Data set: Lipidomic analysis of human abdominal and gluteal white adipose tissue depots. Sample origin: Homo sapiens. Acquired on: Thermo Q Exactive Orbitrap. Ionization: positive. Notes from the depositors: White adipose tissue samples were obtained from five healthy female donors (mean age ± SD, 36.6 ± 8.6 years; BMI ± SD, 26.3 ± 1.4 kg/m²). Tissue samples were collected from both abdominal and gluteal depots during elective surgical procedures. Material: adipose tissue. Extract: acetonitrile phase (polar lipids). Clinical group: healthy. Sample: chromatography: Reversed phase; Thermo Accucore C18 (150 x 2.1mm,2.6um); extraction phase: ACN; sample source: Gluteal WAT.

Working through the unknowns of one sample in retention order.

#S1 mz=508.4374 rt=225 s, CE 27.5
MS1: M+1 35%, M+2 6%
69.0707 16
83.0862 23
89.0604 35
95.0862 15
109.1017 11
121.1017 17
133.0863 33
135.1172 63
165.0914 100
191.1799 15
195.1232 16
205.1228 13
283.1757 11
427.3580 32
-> Best ion formula, uncertain: C31H58NO4+. This spectrum alone may not be enough to confirm it. Estimated probability 0.78.
Fragment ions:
  69.0707 = C5H9+
  83.0862 = C6H11+
  95.0862 = C7H11+
  109.1017 = C8H13+
  121.1017 = C9H13+
  135.1172 = C10H15+
  165.0914 = C10H13O2+
  191.1799 = C14H23+
  205.1228 = C13H17O2+
  427.3580 = C29H47O2+ (C2H11NO2 lost)

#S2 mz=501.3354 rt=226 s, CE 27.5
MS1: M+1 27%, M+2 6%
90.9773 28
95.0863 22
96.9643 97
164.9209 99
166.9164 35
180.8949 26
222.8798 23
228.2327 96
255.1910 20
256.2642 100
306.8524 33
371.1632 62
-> Composition C29H50KO4+; not identified further. Another ion of the same compound would help confirm this. Some main peaks are unassigned, so the spectrum may be mixed.

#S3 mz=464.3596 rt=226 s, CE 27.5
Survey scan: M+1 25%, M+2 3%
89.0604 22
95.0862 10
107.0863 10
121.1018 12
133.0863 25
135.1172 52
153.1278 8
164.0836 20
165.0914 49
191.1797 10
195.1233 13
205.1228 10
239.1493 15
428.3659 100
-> Best ion formula, uncertain: C24H50NO7+. This spectrum alone may not be enough to confirm it. Estimated probability 0.81.
Fragment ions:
  95.0862 = C7H11+
  107.0863 = C8H11+
  121.1018 = C9H13+
  135.1172 = C10H15+
  153.1278 = C10H17O+
  164.0836 = C10H12O2+•
  165.0914 = C10H13O2+
  191.1797 = C14H23+
  195.1233 = C8H19O5+
  205.1228 = C13H17O2+
  239.1493 = C10H23O6+
Structure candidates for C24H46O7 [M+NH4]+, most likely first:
  0.48 Tetraethylene glycol di(2-ethylhexanoate), CCCCC(CC)C(=O)OCCOCCOCCOCCOC(=O)C(CC)CCCC
  0.03 2-[2-[2-(2-octanoyloxyethoxy)ethoxy]ethoxy]ethyl octanoate, CCCCCCCC(=O)OCCOCCOCCOCCOC(=O)CCCCCCC
  0.49 none of these

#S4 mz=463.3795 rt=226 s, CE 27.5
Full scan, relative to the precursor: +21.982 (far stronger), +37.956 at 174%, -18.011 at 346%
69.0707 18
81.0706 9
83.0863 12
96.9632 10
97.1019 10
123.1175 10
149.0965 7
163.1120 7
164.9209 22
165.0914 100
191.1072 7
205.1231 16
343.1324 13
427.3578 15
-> Losses from the precursor: 2 H2O to 427.3578. Small ions: 163.1120 C11H15O+, 149.0965 C10H13O+, 123.1175 C9H15+, 97.1019 C7H13+, 83.0863 C6H11+, 81.0706 C6H9+.

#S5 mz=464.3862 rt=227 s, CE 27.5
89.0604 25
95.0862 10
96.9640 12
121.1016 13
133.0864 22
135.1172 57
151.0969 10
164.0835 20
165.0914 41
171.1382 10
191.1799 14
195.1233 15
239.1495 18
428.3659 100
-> Losses from the precursor: 2 H2O to 428.3659. Small ions: 171.1382 C10H19O2+, 151.0969 C6H15O4+, 135.1172 C10H15+, 133.0864 C6H13O3+, 121.1016 C9H13+, 95.0862 C7H11+, 89.0604 C4H9O2+. Commonly read as 133.0864 (polyethylene glycol unit), 89.0604 (polyethylene glycol unit), though other structures fit. The spectrum may be mixed.

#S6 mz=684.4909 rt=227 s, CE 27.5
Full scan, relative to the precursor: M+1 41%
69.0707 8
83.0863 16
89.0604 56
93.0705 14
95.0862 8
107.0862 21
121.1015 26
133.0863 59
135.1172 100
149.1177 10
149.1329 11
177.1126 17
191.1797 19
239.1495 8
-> Likely formula C34H66O12 ([M+NH4]+, ion C34H70NO12+). Estimated probability 0.70.
Fragment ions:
  69.0707 = C5H9+
  83.0863 = C6H11+
  89.0604 = C4H9O2+
  93.0705 = C7H9+
  95.0862 = C7H11+
  107.0862 = C8H11+
  121.1015 = C9H13+
  133.0863 = C6H13O3+
  135.1172 = C10H15+
  149.1177 = C7H17O3+
  149.1329 = C11H17+
  177.1126 = C8H17O4+
  191.1797 = C14H23+
  239.1495 = C10H23O6+
Structure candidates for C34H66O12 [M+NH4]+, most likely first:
  0.35 CC(C)CC(C)(C#CC(C)(CC(C)C)OCCOCCOCCOCCOCCO)OCCOCCOCCOCCOCCO
  0.65 none of these

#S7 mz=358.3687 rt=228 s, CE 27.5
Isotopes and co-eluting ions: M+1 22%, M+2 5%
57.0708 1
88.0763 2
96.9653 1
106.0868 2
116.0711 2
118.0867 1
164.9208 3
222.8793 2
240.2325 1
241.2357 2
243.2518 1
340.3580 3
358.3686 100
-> Best ion formula, uncertain: C22H48NO2+.

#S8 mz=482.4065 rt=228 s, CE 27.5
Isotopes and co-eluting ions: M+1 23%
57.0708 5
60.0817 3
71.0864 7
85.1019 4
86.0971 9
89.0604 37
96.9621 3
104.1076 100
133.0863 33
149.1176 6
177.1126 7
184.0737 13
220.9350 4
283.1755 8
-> Composition C25H56NO7+; not identified further. This scan alone may not settle the call. Estimated probability 0.94.
Fragment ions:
  57.0708 = C4H9+
  71.0864 = C5H11+
  85.1019 = C6H13+
  149.1176 = C7H17O3+
  283.1755 = C12H27O7+

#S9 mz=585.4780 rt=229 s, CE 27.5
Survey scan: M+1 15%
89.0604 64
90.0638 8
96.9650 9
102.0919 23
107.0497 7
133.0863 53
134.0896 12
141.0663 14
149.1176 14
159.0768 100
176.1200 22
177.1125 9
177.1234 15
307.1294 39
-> Composition C30H66NO9+; not identified further. What was isolated is the M+1 isotope of that ion.

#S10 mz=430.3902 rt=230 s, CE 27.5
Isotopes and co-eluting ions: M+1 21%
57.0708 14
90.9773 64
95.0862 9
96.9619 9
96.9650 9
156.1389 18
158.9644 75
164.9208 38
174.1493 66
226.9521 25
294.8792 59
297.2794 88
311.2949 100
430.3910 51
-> Likely formula C25H51NO4 ([M+H]+, ion C25H52NO4+). Class: Fatty Acyls. This scan alone may not settle the call. Estimated probability 0.89.
Fragment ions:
  57.0708 = C4H9+
  95.0862 = C7H11+
  156.1389 = C9H18NO+
  174.1493 = C9H20NO2+
  297.2794 = C19H37O2+
  311.2949 = C20H39O2+
  430.3910 = C25H52NO4+ precursor
Structure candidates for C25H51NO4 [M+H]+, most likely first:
  0.11 CCCCCCCCCCCCCCCC(=O)OC(C)CN(CC(C)O)CC(C)O (in silico)
  0.89 none of these

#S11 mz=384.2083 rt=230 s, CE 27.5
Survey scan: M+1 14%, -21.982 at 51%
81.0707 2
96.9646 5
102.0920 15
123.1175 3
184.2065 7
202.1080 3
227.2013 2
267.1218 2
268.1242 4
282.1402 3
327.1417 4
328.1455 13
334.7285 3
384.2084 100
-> Losses from the precursor: C4H8 to 328.1455. Small ions: 123.1175 C9H15+, 102.0920 C5H12NO+, 81.0707 C6H9+.

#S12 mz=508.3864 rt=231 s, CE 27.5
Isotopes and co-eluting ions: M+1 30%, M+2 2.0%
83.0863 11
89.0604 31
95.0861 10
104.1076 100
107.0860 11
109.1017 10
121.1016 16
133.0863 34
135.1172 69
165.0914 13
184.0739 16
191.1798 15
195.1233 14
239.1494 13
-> Best ion formula, uncertain: C26H54NO8+. This scan alone may not settle the call. Estimated probability 0.76.
Fragment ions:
  83.0863 = C6H11+
  89.0604 = C4H9O2+
  95.0861 = C7H11+
  107.0860 = C8H11+
  109.1017 = C8H13+
  121.1016 = C9H13+
  133.0863 = C6H13O3+
  135.1172 = C10H15+
  165.0914 = C10H13O2+
  184.0739 = C9H12O4+•
  191.1798 = C14H23+
  195.1233 = C8H19O5+
  239.1494 = C10H23O6+

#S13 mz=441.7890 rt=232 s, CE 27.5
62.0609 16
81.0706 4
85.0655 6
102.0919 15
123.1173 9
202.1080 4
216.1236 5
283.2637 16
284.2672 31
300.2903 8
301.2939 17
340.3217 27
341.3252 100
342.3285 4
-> Small ions: 123.1173 C9H15+, 102.0919 C5H12NO+, 85.0655 C5H9O+. The spectrum may be mixed.

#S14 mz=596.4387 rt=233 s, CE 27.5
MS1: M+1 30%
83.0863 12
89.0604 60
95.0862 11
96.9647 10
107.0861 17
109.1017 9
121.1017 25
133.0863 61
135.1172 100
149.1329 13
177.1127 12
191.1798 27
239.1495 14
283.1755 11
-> Best ion formula, uncertain: C30H62NO10+. Estimated probability 0.52.
Fragment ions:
  83.0863 = C6H11+
  89.0604 = C4H9O2+
  95.0862 = C7H11+
  107.0861 = C8H11+
  109.1017 = C8H13+
  121.1017 = C9H13+
  133.0863 = C6H13O3+
  135.1172 = C10H15+
  149.1329 = C11H17+
  177.1127 = C8H17O4+
  191.1798 = C14H23+
  239.1495 = C10H23O6+
  283.1755 = C12H27O7+

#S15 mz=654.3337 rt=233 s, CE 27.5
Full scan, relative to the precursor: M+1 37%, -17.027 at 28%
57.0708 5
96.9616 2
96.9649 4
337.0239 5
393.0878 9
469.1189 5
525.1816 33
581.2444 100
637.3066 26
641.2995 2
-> Best ion formula, uncertain: C33H54NO8P2+. Estimated probability 0.58.
Fragment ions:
  57.0708 = C4H9+
  337.0239 = C11H15O8P2+
  393.0878 = C15H23O8P2+
  469.1189 = C21H27O8P2+
  525.1816 = C25H35O8P2+
  581.2444 = C29H43O8P2+ (C4H11N lost)
  637.3066 = C33H51O8P2+ (NH3 lost)
Structure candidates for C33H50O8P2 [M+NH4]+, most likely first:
  0.29 CC(C)(C)c1ccc(OP2(=O)OCC3(CO2)COP(=O)(Oc2ccc(C(C)(C)C)cc2C(C)(C)C)OC3)c(C(C)(C)C)c1
  0.71 none of these

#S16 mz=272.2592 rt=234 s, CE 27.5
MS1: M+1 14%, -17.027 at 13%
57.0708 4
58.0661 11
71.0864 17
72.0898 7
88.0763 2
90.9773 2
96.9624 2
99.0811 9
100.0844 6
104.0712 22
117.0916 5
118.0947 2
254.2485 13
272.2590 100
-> [M+H]+ of C16H33NO2; a weak lead is 2-(Dodecyldimethylammonio)acetate, CCCCCCCCCCCC[N+](C)(C)CC(=O)[O-] or something close to it. Estimated probability 0.60.
Fragment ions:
  57.0708 = C4H9+
  58.0661 = C3H8N+
  71.0864 = C5H11+
  88.0763 = C4H10NO+
  99.0811 = C6H11O+
  104.0712 = C4H10NO2+
  117.0916 = C6H13O2+
  254.2485 = C16H32NO+ (H2O lost)
  272.2590 = C16H34NO2+ precursor
Structure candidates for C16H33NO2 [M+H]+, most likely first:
  0.60 2-(Dodecyldimethylammonio)acetate, CCCCCCCCCCCC[N+](C)(C)CC(=O)[O-]
  0.40 none of these

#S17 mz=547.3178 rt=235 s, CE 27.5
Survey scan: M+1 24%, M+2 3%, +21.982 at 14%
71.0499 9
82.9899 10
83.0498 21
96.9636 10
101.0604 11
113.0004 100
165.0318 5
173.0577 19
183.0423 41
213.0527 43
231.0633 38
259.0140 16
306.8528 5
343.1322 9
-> Best ion formula, uncertain: C24H53O9P2+. Estimated probability 0.50.
Fragment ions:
  71.0499 = C4H7O+
  82.9899 = H4O3P+
  83.0498 = C5H7O+
  101.0604 = C5H9O2+
  113.0004 = CH6O4P+
  165.0318 = C5H10O4P+
  173.0577 = C4H14O5P+
  183.0423 = C5H12O5P+
  213.0527 = C6H14O6P+
  259.0140 = C6H13O7P2+

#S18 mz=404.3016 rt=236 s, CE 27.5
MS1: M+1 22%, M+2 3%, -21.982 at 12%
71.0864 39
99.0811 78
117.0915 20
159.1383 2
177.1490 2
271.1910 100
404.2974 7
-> [M+NH4]+ of C21H38O6; best candidate, uncertain: Tricaproin (C6:0), CCCCCC(=O)OCC(COC(=O)CCCCC)OC(=O)CCCCC. Estimated probability 0.62.
Fragment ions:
  71.0864 = C5H11+
  99.0811 = C6H11O+
  117.0915 = C6H13O2+
  271.1910 = C15H27O4+
  404.2974 = C21H42NO6+ precursor
Structure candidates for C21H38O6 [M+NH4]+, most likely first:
  0.62 Tricaproin (C6:0), CCCCCC(=O)OCC(COC(=O)CCCCC)OC(=O)CCCCC
  0.38 none of these

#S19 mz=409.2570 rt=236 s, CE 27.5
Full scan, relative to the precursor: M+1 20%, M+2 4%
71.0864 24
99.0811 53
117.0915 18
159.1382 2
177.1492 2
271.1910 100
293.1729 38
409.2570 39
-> Likely Tricaproin (C6:0), CCCCCC(=O)OCC(COC(=O)CCCCC)OC(=O)CCCCC (C21H38O6, [M+Na]+). Estimated probability 0.71.
Fragment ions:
  71.0864 = C5H11+ (piece *CCCCC)
  99.0811 = C6H11O+ (piece *C(=O)CCCCC)
  117.0915 = C6H13O2+ (piece *OC(=O)CCCCC)
  271.1910 = C15H27O4+
  293.1729 = C15H26NaO4+
  409.2570 = C21H38NaO6+ precursor
Structure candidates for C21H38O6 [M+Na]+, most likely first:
  0.71 Tricaproin (C6:0), CCCCCC(=O)OCC(COC(=O)CCCCC)OC(=O)CCCCC
  0.04 2,3-bis(2-methylpentanoyloxy)propyl 2-methylpentanoate, CCCC(C)C(=O)OCC(COC(=O)C(C)CCC)OC(=O)C(C)CCC
  0.04 2,3-bis(2-ethylbutanoyloxy)propyl 2-ethylbutanoate, CCC(CC)C(=O)OCC(COC(=O)C(CC)CC)OC(=O)C(CC)CC
  0.21 none of these

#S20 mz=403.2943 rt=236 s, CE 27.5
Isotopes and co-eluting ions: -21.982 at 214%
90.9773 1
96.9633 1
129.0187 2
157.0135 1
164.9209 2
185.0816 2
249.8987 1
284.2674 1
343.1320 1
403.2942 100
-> Small ions: 157.0135 C6H5O5+, 129.0187 C5H5O4+.

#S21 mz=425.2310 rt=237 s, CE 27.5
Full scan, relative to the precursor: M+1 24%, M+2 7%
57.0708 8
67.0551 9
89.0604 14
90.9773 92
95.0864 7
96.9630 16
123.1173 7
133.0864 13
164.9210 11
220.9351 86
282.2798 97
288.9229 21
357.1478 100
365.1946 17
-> Composition C21H38KO6+; not identified further. Another ion of the same compound would help confirm this. Some main peaks are unassigned, so the spectrum may be mixed.

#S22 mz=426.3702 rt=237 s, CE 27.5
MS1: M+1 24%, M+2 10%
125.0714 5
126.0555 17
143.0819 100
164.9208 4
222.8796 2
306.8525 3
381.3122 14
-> Losses from the precursor: C2H7N to 381.3122. Formula candidates: C24H48N3O3+ (67% of fragment height). The first would be C24H47N3O3 as [M+H]+. Assuming C24H48N3O3+: fragment formulas: 381.3122 C22H41N2O3+, 143.0819 C6H11N2O2+, 126.0555 C6H8NO2+, 125.0714 C6H9N2O+.

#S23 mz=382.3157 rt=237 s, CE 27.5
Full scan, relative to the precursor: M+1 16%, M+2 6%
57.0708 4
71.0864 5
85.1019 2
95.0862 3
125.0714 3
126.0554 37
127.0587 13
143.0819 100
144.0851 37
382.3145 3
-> Likely formula C22H40N2O3 ([M+H]+, ion C22H41N2O3+). What was isolated is the M+1 isotope of that ion. Estimated probability 0.74.

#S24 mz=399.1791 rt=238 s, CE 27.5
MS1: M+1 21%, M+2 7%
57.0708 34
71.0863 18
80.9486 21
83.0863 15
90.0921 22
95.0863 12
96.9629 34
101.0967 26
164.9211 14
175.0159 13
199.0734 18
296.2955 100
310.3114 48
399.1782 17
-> Composition C18H32KO7+; not identified further. Another ion of the same compound would help confirm this. Some main peaks are unassigned, so the spectrum may be mixed.

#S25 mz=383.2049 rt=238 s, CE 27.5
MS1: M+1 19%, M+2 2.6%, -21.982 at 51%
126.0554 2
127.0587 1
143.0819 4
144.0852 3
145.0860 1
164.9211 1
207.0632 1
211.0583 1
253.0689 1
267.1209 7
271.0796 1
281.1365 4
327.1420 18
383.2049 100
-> Likely Tributyl citrate, CCCCOC(=O)CC(O)(CC(=O)OCCCC)C(=O)OCCCC (C18H32O7, [M+Na]+). Estimated probability 0.85.
Fragment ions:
  207.0632 = C9H12NaO4+
  267.1209 = C12H20NaO5+
  281.1365 = C13H22NaO5+
  327.1420 = C14H24NaO7+ (C4H8 lost)
  383.2049 = C18H32NaO7+ precursor
Structure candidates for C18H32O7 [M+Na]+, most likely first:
  0.85 Tributyl citrate, CCCCOC(=O)CC(O)(CC(=O)OCCCC)C(=O)OCCCC
  0.06 tris(2-methylpropyl) 2-hydroxypropane-1,2,3-tricarboxylate, CC(C)COC(=O)CC(O)(CC(=O)OCC(C)C)C(=O)OCC(C)C
  0.09 none of these

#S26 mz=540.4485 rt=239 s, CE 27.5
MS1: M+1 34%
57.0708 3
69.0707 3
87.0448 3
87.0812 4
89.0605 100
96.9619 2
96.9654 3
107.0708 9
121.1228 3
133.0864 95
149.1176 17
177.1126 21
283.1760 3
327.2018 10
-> [M+NH4]+ of C28H58O8; a weak lead is CCCCCCCCCCCCCCOCCOCCOCCOCCOCCOCCOCCO or something close to it. Class: Organooxygen compounds. Estimated probability 0.58.
Fragment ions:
  87.0812 = C5H11O+
  107.0708 = C4H11O3+
  149.1176 = C7H17O3+
  327.2018 = C14H31O8+
Structure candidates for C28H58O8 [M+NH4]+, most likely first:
  0.58 CCCCCCCCCCCCCCOCCOCCOCCOCCOCCOCCOCCO
  0.42 none of these

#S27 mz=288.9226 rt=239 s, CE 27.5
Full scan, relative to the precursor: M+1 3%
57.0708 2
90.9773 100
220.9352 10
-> Likely inorganic or metal-containing ion. Estimated probability 0.80.

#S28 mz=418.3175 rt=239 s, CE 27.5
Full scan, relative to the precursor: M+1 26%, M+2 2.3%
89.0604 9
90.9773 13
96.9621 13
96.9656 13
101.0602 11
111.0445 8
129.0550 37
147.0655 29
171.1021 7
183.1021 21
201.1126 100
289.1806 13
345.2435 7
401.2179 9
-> Formula candidates: C22H44NO6+ (59% of fragment height). Assuming C22H44NO6+: main product ions: 201.1126 C10H17O4+, 183.1021 C10H15O3+, 171.1021 C9H15O3+, 147.0655 C6H11O4+, 129.0550 C6H9O3+, 111.0445 C6H7O2+, 101.0602 C5H9O2+.

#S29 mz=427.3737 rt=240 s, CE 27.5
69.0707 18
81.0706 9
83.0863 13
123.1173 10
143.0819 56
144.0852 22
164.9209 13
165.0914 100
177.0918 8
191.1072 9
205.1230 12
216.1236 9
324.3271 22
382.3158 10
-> Small ions: 143.0819 C6H11N2O2+, 123.1173 C9H15+, 83.0863 C6H11+, 81.0706 C6H9+. The spectrum may be mixed.
